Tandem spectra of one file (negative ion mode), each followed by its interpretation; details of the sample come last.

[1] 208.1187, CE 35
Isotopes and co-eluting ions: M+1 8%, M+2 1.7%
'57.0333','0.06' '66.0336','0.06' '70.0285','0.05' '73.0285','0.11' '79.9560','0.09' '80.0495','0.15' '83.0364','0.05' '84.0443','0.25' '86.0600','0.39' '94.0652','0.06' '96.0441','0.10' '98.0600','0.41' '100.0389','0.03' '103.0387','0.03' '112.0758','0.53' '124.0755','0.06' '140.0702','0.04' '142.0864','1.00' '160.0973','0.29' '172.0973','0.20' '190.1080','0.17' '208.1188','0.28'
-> Ion formula C8H18NO5-; adduct and structure open. tR 4.0 min.

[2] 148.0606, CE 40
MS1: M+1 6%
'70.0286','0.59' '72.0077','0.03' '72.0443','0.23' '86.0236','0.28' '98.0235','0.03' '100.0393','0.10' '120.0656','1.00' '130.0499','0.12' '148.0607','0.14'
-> Neutral losses: H2O to 130.0499, CO to 120.0656. Formula: undetermined. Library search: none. tR 4.2 min.

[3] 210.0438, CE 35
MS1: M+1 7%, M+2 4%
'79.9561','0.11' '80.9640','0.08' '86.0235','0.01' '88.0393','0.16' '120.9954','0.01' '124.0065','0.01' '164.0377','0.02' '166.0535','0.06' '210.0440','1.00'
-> Neutral losses: CO2 to 166.0535, CH2O2 to 164.0377. Formula: undetermined. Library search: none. tR 4.3 min.

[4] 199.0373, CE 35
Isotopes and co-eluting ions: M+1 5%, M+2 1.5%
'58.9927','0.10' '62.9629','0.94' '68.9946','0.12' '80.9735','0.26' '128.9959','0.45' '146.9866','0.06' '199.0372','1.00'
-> Tentative composition C5H12O6P-. tR 6.1 min.

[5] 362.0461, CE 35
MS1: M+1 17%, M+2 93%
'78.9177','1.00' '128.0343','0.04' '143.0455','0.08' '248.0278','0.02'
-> Likely inorganic or metal-containing ion. (p = 0.80). tR 6.6 min.

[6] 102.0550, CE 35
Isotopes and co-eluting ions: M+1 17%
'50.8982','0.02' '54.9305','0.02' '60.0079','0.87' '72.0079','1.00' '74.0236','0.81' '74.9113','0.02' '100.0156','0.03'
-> Neutral losses: C2H4 to 74.0236, C3H6 to 60.0079. Formula: undetermined. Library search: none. tR 8.3 min.

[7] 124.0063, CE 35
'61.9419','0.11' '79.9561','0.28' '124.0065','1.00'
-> Likely inorganic or metal-containing ion. This scan alone may not settle the call. (p = 0.78). tR 10.8 min.

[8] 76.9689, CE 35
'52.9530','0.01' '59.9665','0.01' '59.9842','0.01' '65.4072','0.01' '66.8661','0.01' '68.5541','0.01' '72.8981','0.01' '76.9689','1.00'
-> Likely inorganic or metal-containing ion. (p = 0.65). tR 14.1 min.

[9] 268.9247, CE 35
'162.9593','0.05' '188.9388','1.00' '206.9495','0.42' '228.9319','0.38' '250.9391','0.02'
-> Likely inorganic or metal-containing ion. (p = 0.80). tR 15.8 min.

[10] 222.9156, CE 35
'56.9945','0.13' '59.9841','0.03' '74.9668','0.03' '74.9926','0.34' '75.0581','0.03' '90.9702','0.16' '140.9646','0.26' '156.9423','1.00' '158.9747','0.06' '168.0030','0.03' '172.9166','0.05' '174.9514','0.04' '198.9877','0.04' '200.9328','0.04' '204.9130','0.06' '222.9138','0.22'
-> Likely inorganic or metal-containing ion. (p = 0.80) The spectrum may be mixed. tR 17.2 min.

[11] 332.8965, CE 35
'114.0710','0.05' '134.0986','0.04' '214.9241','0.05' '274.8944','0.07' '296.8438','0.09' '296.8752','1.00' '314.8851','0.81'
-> Likely inorganic or metal-containing ion. (p = 0.80). tR 21.6 min.

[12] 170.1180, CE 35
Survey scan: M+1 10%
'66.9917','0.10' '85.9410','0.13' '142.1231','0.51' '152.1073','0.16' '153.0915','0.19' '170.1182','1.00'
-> Neutral losses: NH3 to 153.0915, H2O to 152.1073, CO to 142.1231. Formula: undetermined. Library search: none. tR 21.7 min.

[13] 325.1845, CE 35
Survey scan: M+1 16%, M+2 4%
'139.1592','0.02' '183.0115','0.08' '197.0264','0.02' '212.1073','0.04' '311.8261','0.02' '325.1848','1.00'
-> Tentative composition C18H29O3S-. tR 25.1 min.

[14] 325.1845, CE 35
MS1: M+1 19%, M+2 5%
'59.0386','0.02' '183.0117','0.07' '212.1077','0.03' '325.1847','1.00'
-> Tentative composition C18H29O3S-. tR 26.9 min.

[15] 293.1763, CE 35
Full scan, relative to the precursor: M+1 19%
'55.9649','0.08' '161.1763','0.08' '169.0976','0.17' '202.7744','0.09' '220.1470','0.61' [C14H20O2-•] '221.1550','1.00' [C14H21O2- (loss of C3H4O2)] '236.1055','1.00' [C13H16O4-•] '237.2465','0.10'
-> [M-H]- of C17H26O4; a weak lead is CC(C)(C)C1=CC(O)(CCC(=O)O)C=C(C(C)(C)C)C1=O or something close to it. (p = 0.51). tR 27.0 min.
Candidates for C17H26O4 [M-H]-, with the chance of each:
  CC(C)(C)C1=CC(O)(CCC(=O)O)C=C(C(C)(C)C)C1=O 0.33
  2-(3,5-ditert-butyl-4-hydroxyphenoxy)propanoic acid, CC(Oc1cc(C(C)(C)C)c(O)c(C(C)(C)C)c1)C(=O)O 0.10
  other 0.57

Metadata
Sample origin: Mus musculus
Mass spectrometer: Thermo Q Exactive Orbitrap
Health: diabetic pregnancy (hyperglycemic)
Genotype: Akita diabetic dam
Treatment: 13C-glucose infusion of dam for 3 hours
Material: fetal heart
Time: embryonic day 10
Sample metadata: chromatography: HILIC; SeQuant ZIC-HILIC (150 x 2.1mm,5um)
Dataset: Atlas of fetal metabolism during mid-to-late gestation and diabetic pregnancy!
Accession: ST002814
